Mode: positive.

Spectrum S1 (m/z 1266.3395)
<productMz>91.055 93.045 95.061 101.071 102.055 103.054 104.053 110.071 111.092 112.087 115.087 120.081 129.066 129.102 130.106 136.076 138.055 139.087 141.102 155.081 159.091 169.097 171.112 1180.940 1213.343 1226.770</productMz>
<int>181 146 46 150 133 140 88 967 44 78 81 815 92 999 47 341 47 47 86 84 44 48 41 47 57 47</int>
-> Low-mass fragments fit 129.066 C5H9N2O2+, 120.081 C8H10N+, 115.087 C5H11N2O+, 112.087 C5H10N3+, 110.071 C5H8N3+, 103.054 C8H7+, 102.055 C4H8NO2+, 101.071 C4H9N2O+, 93.045 C5H5N2+, 91.055 C7H7+. Eluted at 366 s.

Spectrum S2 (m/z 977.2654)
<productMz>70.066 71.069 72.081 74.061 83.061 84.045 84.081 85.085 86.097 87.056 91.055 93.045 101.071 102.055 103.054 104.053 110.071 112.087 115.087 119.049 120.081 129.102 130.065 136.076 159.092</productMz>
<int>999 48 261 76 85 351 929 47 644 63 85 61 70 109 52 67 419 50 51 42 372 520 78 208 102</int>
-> Low-mass fragments fit 159.092 C10H11N2+, 130.065 C9H8N+, 120.081 C8H10N+, 115.087 C5H11N2O+, 110.071 C5H8N3+, 103.054 C8H7+, 102.055 C4H8NO2+, 101.071 C4H9N2O+, 93.045 C5H5N2+, 91.055 C7H7+, 87.056 C3H7N2O+, 86.097 C5H12N+, 84.081 C5H10N+, 84.045 C4H6NO+, 83.061 C4H7N2+, 74.061 C3H8NO+, 72.081 C4H10N+, 70.066 C4H8N+. Eluted at 362 s.

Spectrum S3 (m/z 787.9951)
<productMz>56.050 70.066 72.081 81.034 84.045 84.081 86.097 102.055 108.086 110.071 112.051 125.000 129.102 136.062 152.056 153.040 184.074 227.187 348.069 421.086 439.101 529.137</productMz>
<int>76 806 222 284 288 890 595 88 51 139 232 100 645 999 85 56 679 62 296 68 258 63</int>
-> Low-mass fragments fit 112.051 C4H6N3O+, 110.071 C5H8N3+, 102.055 C4H8NO2+, 86.097 C5H12N+, 84.081 C5H10N+, 84.045 C4H6NO+, 81.034 C5H5O+, 72.081 C4H10N+, 70.066 C4H8N+, 56.050 C3H6N+. Eluted at 376 s.

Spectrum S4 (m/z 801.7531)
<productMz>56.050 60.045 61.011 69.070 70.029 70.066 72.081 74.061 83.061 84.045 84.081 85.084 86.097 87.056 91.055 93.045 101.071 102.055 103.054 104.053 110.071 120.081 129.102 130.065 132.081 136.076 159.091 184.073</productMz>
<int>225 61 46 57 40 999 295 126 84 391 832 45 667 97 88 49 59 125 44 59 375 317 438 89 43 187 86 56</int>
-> Low-mass fragments fit 159.091 C10H11N2+, 130.065 C9H8N+, 120.081 C8H10N+, 110.071 C5H8N3+, 102.055 C4H8NO2+, 101.071 C4H9N2O+, 91.055 C7H7+, 87.056 C3H7N2O+, 86.097 C5H12N+, 84.081 C5H10N+, 84.045 C4H6NO+, 83.061 C4H7N2+, 74.061 C3H8NO+, 72.081 C4H10N+, 70.066 C4H8N+, 69.070 C5H9+, 60.045 C2H6NO+, 56.050 C3H6N+. Eluted at 357 s.

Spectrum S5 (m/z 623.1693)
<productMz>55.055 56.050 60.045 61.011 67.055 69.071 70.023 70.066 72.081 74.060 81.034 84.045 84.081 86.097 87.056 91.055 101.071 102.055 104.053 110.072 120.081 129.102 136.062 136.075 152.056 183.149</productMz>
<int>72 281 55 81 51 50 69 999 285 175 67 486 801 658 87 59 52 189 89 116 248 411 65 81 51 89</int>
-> Low-mass fragments fit 120.081 C8H10N+, 102.055 C4H8NO2+, 101.071 C4H9N2O+, 91.055 C7H7+, 87.056 C3H7N2O+, 86.097 C5H12N+, 84.081 C5H10N+, 84.045 C4H6NO+, 81.034 C5H5O+, 74.060 C3H8NO+, 72.081 C4H10N+, 70.066 C4H8N+, 69.071 C5H9+, 67.055 C5H7+, 60.045 C2H6NO+, 56.050 C3H6N+, 55.055 C4H7+. Eluted at 365 s.

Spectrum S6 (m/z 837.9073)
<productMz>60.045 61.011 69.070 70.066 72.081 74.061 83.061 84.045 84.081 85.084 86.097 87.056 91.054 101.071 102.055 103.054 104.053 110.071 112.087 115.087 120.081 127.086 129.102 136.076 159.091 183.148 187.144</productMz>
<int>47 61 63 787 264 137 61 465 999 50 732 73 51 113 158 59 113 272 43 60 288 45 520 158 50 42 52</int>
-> Low-mass fragments fit 159.091 C10H11N2+, 120.081 C8H10N+, 115.087 C5H11N2O+, 110.071 C5H8N3+, 103.054 C8H7+, 102.055 C4H8NO2+, 101.071 C4H9N2O+, 91.054 C7H7+, 87.056 C3H7N2O+, 86.097 C5H12N+, 84.081 C5H10N+, 84.045 C4H6NO+, 83.061 C4H7N2+, 74.061 C3H8NO+, 72.081 C4H10N+, 70.066 C4H8N+, 69.070 C5H9+. Eluted at 369 s.

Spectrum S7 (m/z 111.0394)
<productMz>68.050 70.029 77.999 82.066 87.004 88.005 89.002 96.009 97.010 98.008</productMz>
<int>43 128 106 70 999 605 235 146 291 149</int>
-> Not annotated. Eluted at 360 s.

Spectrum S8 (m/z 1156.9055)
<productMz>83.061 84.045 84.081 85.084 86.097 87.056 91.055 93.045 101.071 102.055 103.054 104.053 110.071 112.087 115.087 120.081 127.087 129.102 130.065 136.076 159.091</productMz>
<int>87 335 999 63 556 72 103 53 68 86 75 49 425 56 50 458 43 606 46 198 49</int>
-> Low-mass fragments fit 120.081 C8H10N+, 115.087 C5H11N2O+, 112.087 C5H10N3+, 110.071 C5H8N3+, 103.054 C8H7+, 102.055 C4H8NO2+, 101.071 C4H9N2O+, 93.045 C5H5N2+, 91.055 C7H7+, 87.056 C3H7N2O+, 86.097 C5H12N+, 84.081 C5H10N+, 84.045 C4H6NO+, 83.061 C4H7N2+. Eluted at 365 s.

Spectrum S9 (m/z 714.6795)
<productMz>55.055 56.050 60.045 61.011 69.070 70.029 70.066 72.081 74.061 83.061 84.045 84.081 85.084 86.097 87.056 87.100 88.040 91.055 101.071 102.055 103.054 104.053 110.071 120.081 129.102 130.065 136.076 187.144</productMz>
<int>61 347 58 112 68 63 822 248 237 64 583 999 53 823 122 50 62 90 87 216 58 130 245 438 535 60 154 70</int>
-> Low-mass fragments fit 130.065 C9H8N+, 120.081 C8H10N+, 110.071 C5H8N3+, 103.054 C8H7+, 102.055 C4H8NO2+, 101.071 C4H9N2O+, 91.055 C7H7+, 88.040 C3H6NO2+, 87.056 C3H7N2O+, 86.097 C5H12N+, 84.081 C5H10N+, 84.045 C4H6NO+, 83.061 C4H7N2+, 74.061 C3H8NO+, 72.081 C4H10N+, 70.066 C4H8N+, 70.029 C3H4NO+, 69.070 C5H9+, 60.045 C2H6NO+, 56.050 C3H6N+, 55.055 C4H7+. Eluted at 362 s.

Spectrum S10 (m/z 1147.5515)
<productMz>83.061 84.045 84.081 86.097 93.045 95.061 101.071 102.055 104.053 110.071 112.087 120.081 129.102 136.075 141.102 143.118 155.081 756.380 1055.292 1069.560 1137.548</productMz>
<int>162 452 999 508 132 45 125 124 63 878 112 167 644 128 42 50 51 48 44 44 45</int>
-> Tentative composition C53H75N14O15+. Likely class: Polypeptides. (p = 0.68). Eluted at 371 s.
Assigned peaks: 1069.560 C52H73N14O11+ loss of CH2O4 | 155.081 C7H11N2O2+ | 143.118 C7H15N2O+ | 141.102 C7H13N2O+ | 136.075 C8H10NO+ | 129.102 C6H13N2O+ | 120.081 C8H10N+ | 112.087 C5H10N3+ | 110.071 C5H8N3+ | 102.055 C4H8NO2+ | 101.071 C4H9N2O+ | 95.061 C5H7N2+ | 93.045 C5H5N2+ | 86.097 C5H12N+ | 84.081 C5H10N+ | 84.045 C4H6NO+ | 83.061 C4H7N2+

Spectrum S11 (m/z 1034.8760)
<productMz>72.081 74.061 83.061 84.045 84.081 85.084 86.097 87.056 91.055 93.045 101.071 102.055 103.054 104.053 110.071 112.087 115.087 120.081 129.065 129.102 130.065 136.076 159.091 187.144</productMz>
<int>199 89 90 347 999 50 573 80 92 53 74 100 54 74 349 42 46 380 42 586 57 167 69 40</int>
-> Low-mass fragments fit 159.091 C10H11N2+, 130.065 C9H8N+, 120.081 C8H10N+, 110.071 C5H8N3+, 103.054 C8H7+, 102.055 C4H8NO2+, 101.071 C4H9N2O+, 93.045 C5H5N2+, 91.055 C7H7+, 87.056 C3H7N2O+, 86.097 C5H12N+, 84.081 C5H10N+, 84.045 C4H6NO+, 83.061 C4H7N2+, 74.061 C3H8NO+, 72.081 C4H10N+. Eluted at 363 s.

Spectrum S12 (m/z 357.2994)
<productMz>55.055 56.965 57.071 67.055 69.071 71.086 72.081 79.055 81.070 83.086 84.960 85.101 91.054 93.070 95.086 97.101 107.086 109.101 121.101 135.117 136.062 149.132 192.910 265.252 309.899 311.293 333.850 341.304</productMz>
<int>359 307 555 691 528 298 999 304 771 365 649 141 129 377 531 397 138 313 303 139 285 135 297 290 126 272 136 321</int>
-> Ion formula C21H41O4+; adduct and structure open. (p = 1.00). Eluted at 372 s.
Assigned peaks: 265.252 C18H33O+ loss of C3H8O3 | 149.132 C11H17+ | 135.117 C10H15+ | 121.101 C9H13+ | 109.101 C8H13+ | 107.086 C8H11+ | 97.101 C7H13+ | 95.086 C7H11+ | 93.070 C7H9+ | 91.054 C7H7+ | 85.101 C6H13+ | 83.086 C6H11+ | 81.070 C6H9+ | 79.055 C6H7+ | 71.086 C5H11+ | 69.071 C5H9+ | 67.055 C5H7+ | 57.071 C4H9+ | 55.055 C4H7+

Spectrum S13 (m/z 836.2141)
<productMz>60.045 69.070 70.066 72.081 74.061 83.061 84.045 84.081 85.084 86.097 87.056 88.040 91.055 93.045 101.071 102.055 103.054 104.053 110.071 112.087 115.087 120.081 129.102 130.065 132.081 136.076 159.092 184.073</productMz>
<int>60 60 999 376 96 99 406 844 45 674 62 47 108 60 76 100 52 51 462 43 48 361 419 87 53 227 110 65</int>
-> Low-mass fragments fit 159.092 C10H11N2+, 132.081 C9H10N+, 130.065 C9H8N+, 120.081 C8H10N+, 110.071 C5H8N3+, 103.054 C8H7+, 102.055 C4H8NO2+, 101.071 C4H9N2O+, 93.045 C5H5N2+, 91.055 C7H7+, 87.056 C3H7N2O+, 86.097 C5H12N+, 84.081 C5H10N+, 84.045 C4H6NO+, 83.061 C4H7N2+, 74.061 C3H8NO+, 72.081 C4H10N+, 70.066 C4H8N+, 69.070 C5H9+, 60.045 C2H6NO+. Eluted at 361 s.

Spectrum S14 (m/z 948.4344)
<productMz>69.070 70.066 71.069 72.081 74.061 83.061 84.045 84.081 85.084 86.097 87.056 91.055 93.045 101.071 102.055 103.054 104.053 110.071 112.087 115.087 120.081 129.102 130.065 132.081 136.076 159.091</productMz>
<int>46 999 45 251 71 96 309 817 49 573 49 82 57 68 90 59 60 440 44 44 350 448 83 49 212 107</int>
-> Low-mass fragments fit 159.091 C10H11N2+, 130.065 C9H8N+, 120.081 C8H10N+, 110.071 C5H8N3+, 103.054 C8H7+, 102.055 C4H8NO2+, 101.071 C4H9N2O+, 93.045 C5H5N2+, 91.055 C7H7+, 86.097 C5H12N+, 84.081 C5H10N+, 84.045 C4H6NO+, 83.061 C4H7N2+, 74.061 C3H8NO+, 72.081 C4H10N+, 70.066 C4H8N+. Eluted at 362 s.

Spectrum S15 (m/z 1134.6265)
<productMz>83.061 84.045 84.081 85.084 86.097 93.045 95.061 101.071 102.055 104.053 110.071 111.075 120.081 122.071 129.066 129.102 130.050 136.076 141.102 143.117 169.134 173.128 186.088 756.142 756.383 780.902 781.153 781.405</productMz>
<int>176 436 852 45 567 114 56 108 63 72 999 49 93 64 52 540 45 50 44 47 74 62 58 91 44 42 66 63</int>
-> Low-mass fragments fit 129.066 C5H9N2O2+, 122.071 C6H8N3+, 120.081 C8H10N+, 110.071 C5H8N3+, 102.055 C4H8NO2+, 101.071 C4H9N2O+, 95.061 C5H7N2+, 93.045 C5H5N2+, 86.097 C5H12N+, 84.081 C5H10N+, 84.045 C4H6NO+, 83.061 C4H7N2+. Eluted at 374 s.

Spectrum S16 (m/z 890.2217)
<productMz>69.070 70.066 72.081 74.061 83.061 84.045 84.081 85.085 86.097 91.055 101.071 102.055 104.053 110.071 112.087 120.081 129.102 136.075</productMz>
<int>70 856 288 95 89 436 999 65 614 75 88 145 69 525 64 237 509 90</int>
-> Low-mass fragments fit 120.081 C8H10N+, 112.087 C5H10N3+, 110.071 C5H8N3+, 102.055 C4H8NO2+, 101.071 C4H9N2O+, 91.055 C7H7+, 86.097 C5H12N+, 84.081 C5H10N+, 84.045 C4H6NO+, 83.061 C4H7N2+, 74.061 C3H8NO+, 72.081 C4H10N+, 70.066 C4H8N+, 69.070 C5H9+. Eluted at 370 s.

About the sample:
Source: Mus musculus
Instrument: Q Exactive Plus
This injection: material: liver; strain: C3H/HeJ; time: 17 days after infection; method: C8 column, positive mode, Q Exactive Plus; health: healthy; treatment: uninfected, no treatment
Study: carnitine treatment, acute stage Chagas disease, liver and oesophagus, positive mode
